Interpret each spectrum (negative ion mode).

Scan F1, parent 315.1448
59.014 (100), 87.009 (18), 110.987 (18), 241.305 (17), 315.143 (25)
The ion is C15H23O7-. A better scan would help confirm this. The spectrum may be mixed. Retention time: 1182 s. Collision energy 30.
Peak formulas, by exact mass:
59.014 C2H3O2-
87.009 C3H3O3-
315.143 C15H23O7- precursor

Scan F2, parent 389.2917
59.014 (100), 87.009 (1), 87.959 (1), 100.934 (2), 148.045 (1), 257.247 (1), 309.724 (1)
Tentative formulas, best first: C22H37N4O2-, score 0.45. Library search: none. The spectrum may be mixed. Retention time: 1184 s. Collision energy 30.

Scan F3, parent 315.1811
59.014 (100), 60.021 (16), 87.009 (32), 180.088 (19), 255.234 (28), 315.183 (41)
Best ion formula, uncertain: C16H27O6-. The spectrum may be mixed. Retention time: 1184 s. Collision energy 30.
Peak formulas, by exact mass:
59.014 C2H3O2-
87.009 C3H3O3-
315.183 C16H27O6- precursor

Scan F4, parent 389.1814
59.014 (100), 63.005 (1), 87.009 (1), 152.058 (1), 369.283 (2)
Best ion formula, uncertain: C18H29O9-. The spectrum may be mixed. Retention time: 1182 s. Collision energy 30.
Peak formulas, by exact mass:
59.014 C2H3O2-

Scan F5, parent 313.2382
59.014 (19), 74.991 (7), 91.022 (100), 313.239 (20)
Best ion formula, uncertain: C18H33O4-. A better scan would help confirm this. Much of the strong signal is not assigned to this ion. The spectrum may be mixed. Retention time: 1184 s. Collision energy 30.

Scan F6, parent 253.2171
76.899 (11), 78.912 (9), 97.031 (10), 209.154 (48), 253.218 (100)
Ion C16H29O2-, likely [M-H]- of C16H30O2; structure open. The spectrum may be mixed. Retention time: 1182 s. Collision energy 30.
Peak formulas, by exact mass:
209.154 C13H21O2- (loss of C3H8)
253.218 C16H29O2- precursor

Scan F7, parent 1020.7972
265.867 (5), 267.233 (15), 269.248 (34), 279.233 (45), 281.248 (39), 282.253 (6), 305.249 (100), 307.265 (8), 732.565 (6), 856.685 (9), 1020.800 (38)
Ion C60H111NO9P-, likely [M-H]- of C60H112NO9P; structure open. Retention time: 1182 s. Collision energy 30.
Ranked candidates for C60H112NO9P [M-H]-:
CCC=CCC=CCC=CCCCCCCCCCC(=O)OC(COC(=O)CCCCCCCCCCCCCCCC)COP(=O)(O)OCCNC(=O)CCCCCCCCCCCCCCCCC: 16%
CCCCCC=CCC=CCC=CCCCCCCC(=O)OCC(COP(=O)(O)OCCNC(=O)CCCCCCCCCCCCCCCCC)OC(=O)CCCCCCCCCCCCCCCC: 9%
none of these: 75%
Peak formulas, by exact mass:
267.233 C17H31O2-
269.248 C17H33O2-
279.233 C18H31O2-
281.248 C18H33O2-
305.249 C20H33O2-
307.265 C20H35O2-
1020.800 C60H111NO9P- precursor

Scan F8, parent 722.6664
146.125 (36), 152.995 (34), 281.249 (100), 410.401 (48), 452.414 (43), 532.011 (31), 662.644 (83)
Best ion formula, uncertain: C45H88NO5-. Retention time: 1182 s. Collision energy 30.
Peak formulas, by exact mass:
281.249 C18H33O2-
410.401 C26H52NO2-
662.644 C43H84NO3- (loss of C2H4O2)

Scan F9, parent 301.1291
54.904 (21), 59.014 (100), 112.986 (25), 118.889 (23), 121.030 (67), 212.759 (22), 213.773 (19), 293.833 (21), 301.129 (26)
Best ion formula, uncertain: C14H21O7-. A better scan would help confirm this. The spectrum may be mixed. Retention time: 1185 s. Collision energy 30.
Peak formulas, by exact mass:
59.014 C2H3O2-
121.030 C7H5O2-
301.129 C14H21O7- precursor

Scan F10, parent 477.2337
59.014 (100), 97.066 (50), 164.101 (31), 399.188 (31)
Best ion formula, uncertain: C22H37O11-. The spectrum may be mixed. Retention time: 1182 s. Collision energy 30.
Peak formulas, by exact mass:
59.014 C2H3O2-
97.066 C6H9O-
399.188 C16H31O11- (loss of C6H6)

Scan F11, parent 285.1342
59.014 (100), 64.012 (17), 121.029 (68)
Best ion formula, uncertain: C14H21O6-. The spectrum may be mixed. Retention time: 1182 s. Collision energy 30.
Peak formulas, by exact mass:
59.014 C2H3O2-
121.029 C7H5O2-

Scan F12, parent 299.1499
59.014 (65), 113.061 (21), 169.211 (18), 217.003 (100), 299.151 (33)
Best ion formula, uncertain: C15H23O6-. A better scan would help confirm this. The spectrum may be mixed. Retention time: 1183 s. Collision energy 30.

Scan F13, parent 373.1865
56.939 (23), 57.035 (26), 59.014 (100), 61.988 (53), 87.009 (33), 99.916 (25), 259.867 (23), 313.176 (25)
Best ion formula, uncertain: C18H29O8-. A better scan would help confirm this. Retention time: 1182 s. Collision energy 30.
Peak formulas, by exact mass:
57.035 C3H5O-
59.014 C2H3O2-
87.009 C3H3O3-

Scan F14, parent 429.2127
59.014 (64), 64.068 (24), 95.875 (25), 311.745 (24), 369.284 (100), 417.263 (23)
Best ion formula, uncertain: C21H33O9-. This ion alone may not settle the call. Much of the strong signal is not assigned to this ion. The spectrum may be mixed. Retention time: 1181 s. Collision energy 30.

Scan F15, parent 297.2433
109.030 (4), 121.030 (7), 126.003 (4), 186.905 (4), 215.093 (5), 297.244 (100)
Best ion formula, uncertain: C18H33O3-. A better scan would help confirm this. Retention time: 1185 s. Collision energy 30.

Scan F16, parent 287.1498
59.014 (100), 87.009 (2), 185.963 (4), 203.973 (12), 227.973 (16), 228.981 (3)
Best ion formula, uncertain: C14H23O6-. The spectrum may be mixed. Retention time: 1181 s. Collision energy 30.
Peak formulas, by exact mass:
59.014 C2H3O2-

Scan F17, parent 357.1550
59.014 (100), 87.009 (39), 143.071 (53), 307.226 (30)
Best ion formula, uncertain: C17H25O8-. The spectrum may be mixed. Retention time: 1182 s. Collision energy 30.
Peak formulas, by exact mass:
59.014 C2H3O2-
87.009 C3H3O3-
143.071 C7H11O3-

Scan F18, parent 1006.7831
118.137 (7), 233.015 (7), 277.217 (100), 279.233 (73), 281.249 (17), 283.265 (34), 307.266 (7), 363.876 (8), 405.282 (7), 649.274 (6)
Ion C59H109NO9P-, likely [M-H]- of C59H110NO9P; structure open. Likely class: Glycerophospholipids. Retention time: 1182 s. Collision energy 30.
Ranked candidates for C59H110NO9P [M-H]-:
CCC=CCC=CCC=CCCCCCCCC(=O)OCC(COP(=O)(O)OCCNC(=O)CCCCCCCCCCCCCCCCC)OC(=O)CCCCCCCCCCCCCCCCC: 30%
CCC=CCC=CCC=CCCCCCCCC(=O)OCC(COP(=O)(O)OCCNC(=O)CCCCCCCCCCCCCCC)OC(=O)CCCCCCCCCCCCCCCCCCC: 5%
none of these: 65%
Peak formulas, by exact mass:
277.217 C18H29O2-
279.233 C18H31O2-
281.249 C18H33O2-
283.265 C18H35O2-

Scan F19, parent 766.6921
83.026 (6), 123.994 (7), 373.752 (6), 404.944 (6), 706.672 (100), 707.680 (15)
Tentatively the lipid Cer 46:1;O3 (C46H91NO4, [M+HCOO]-). Retention time: 1183 s. Collision energy 30.
Peak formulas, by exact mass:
706.672 C45H88NO4- (loss of C2H4O2)

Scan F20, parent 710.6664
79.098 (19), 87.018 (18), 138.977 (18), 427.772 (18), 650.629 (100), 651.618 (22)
The ion is C44H88NO5-. A better scan would help confirm this. Much of the strong signal is not assigned to this ion. The spectrum may be mixed. Retention time: 1182 s. Collision energy 30.

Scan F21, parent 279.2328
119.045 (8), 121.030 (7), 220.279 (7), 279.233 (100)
Best ion formula, uncertain: C18H31O2-. This ion alone may not settle the call. Retention time: 1185 s. Collision energy 30.

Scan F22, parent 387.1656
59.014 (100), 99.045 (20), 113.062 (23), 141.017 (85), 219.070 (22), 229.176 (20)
Best ion formula, uncertain: C18H27O9-. A better scan would help confirm this. The spectrum may be mixed. Retention time: 1182 s. Collision energy 30.
Peak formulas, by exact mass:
59.014 C2H3O2-
99.045 C5H7O2-
113.062 C6H9O2-

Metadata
Species: Caenorhabditis elegans
Instrument: Thermo Orbitrap ID-X Tribrid
Time: day 1 adult
Medium: NGM plates with OP50, 51 mM NaCl
Material: whole worms (day 1 adults)
Genotype: wild type
Method: negative mode lipidomics, C18
Run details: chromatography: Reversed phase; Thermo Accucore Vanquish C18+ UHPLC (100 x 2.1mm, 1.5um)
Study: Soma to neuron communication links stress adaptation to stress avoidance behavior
